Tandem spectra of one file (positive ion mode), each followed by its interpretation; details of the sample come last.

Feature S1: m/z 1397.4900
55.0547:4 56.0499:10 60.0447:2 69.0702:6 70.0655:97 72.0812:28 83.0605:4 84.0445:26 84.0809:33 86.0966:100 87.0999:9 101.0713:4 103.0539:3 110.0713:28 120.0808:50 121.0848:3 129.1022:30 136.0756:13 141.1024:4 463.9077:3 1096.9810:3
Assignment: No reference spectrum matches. Formula: undetermined. By mass alone: 136.0756 C8H10NO+, 129.1022 C6H13N2O+, 120.0808 C8H10N+, 110.0713 C5H8N3+, 86.0966 C5H12N+, 84.0809 C5H10N+, 84.0445 C4H6NO+, 72.0812 C4H10N+, 70.0655 C4H8N+, 69.0702 C5H9+, 56.0499 C3H6N+. Commonly read as 120.0808 (phenylalanine immonium), 110.0713 (histidine immonium), 86.0966 (leucine or isoleucine immonium), though other structures fit. Elutes at 275 s.

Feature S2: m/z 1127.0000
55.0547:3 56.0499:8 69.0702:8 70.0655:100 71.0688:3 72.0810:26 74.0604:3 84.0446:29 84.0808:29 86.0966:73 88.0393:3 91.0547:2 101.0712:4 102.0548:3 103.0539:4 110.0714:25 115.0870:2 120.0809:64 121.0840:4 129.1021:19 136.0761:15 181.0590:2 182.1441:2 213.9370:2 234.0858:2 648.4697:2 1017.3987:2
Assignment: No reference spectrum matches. Formula: undetermined. By mass alone: 136.0761 C8H10NO+, 129.1021 C6H13N2O+, 120.0809 C8H10N+, 110.0714 C5H8N3+, 86.0966 C5H12N+, 84.0808 C5H10N+, 84.0446 C4H6NO+, 72.0810 C4H10N+, 70.0655 C4H8N+, 69.0702 C5H9+, 56.0499 C3H6N+. Commonly read as 136.0761 (tyrosine immonium), 120.0809 (phenylalanine immonium), 110.0714 (histidine immonium), though other structures fit. Elutes at 271 s.

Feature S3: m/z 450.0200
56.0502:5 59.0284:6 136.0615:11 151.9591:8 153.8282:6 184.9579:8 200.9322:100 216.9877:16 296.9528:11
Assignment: [M+Na]+ of C10H15N5O10P2, probably Adenosine 5'-diphosphate, Nc1ncnc2c1ncn2C1OC(COP(=O)(O)OP(=O)(O)O)C(O)C1O. Elutes at 26 s.

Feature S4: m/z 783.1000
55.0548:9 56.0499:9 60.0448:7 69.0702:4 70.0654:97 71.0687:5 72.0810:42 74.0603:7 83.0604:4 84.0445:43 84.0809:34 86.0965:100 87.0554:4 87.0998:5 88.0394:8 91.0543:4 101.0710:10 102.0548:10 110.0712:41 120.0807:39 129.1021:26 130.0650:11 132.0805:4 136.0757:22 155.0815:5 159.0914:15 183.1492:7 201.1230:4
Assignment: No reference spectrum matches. Formula: undetermined. By mass alone: 159.0914 C10H11N2+, 136.0757 C8H10NO+, 130.0650 C9H8N+, 129.1021 C6H13N2O+, 120.0807 C8H10N+, 110.0712 C5H8N3+, 102.0548 C4H8NO2+, 101.0710 C4H9N2O+, 88.0394 C3H6NO2+, 86.0965 C5H12N+, 84.0809 C5H10N+, 84.0445 C4H6NO+, 74.0603 C3H8NO+, 72.0810 C4H10N+, 70.0654 C4H8N+, 60.0448 C2H6NO+, 56.0499 C3H6N+, 55.0548 C4H7+. Commonly read as 136.0757 (tyrosine immonium), 120.0807 (phenylalanine immonium), 110.0712 (histidine immonium), though other structures fit. Elutes at 281 s.

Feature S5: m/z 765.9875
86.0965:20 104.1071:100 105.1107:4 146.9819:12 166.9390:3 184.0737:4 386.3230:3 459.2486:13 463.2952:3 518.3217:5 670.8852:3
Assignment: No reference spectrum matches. Formula: undetermined. By mass alone: 104.1071 C5H14NO+, 86.0965 C5H12N+. Commonly read as 104.1071 (choline), though other structures fit. Elutes at 373 s.

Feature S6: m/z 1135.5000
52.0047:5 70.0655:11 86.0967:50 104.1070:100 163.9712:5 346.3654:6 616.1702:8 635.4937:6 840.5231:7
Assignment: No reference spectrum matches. Formula: undetermined. By mass alone: 104.1070 C5H14NO+, 86.0967 C5H12N+, 70.0655 C4H8N+. Commonly read as 104.1070 (choline), 86.0967 (leucine or isoleucine immonium), though other structures fit. Elutes at 362 s.

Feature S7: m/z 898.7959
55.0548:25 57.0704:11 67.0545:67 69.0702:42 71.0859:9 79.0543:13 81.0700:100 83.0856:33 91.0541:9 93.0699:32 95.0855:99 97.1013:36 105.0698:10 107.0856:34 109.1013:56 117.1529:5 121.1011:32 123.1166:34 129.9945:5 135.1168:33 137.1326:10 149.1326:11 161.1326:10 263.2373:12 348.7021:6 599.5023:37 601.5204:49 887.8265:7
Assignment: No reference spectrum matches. Formula: undetermined. By mass alone: 161.1326 C12H17+, 149.1326 C11H17+, 137.1326 C10H17+, 135.1168 C10H15+, 123.1166 C9H15+, 121.1011 C9H13+, 109.1013 C8H13+, 107.0856 C8H11+, 105.0698 C8H9+, 97.1013 C7H13+, 95.0855 C7H11+, 93.0699 C7H9+, 91.0541 C7H7+, 83.0856 C6H11+, 81.0700 C6H9+, 79.0543 C6H7+, 71.0859 C5H11+, 69.0702 C5H9+, 67.0545 C5H7+, 57.0704 C4H9+, 55.0548 C4H7+. Elutes at 609 s.

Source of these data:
Species: Mus musculus
Acquired on: Q Exactive
Preparation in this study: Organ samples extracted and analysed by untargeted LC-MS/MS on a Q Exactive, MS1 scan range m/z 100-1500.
Sample metadata: material: blood; sex: female
Dataset: ABX 3D Mouse Plates 22-28
Keywords: 3DMouse
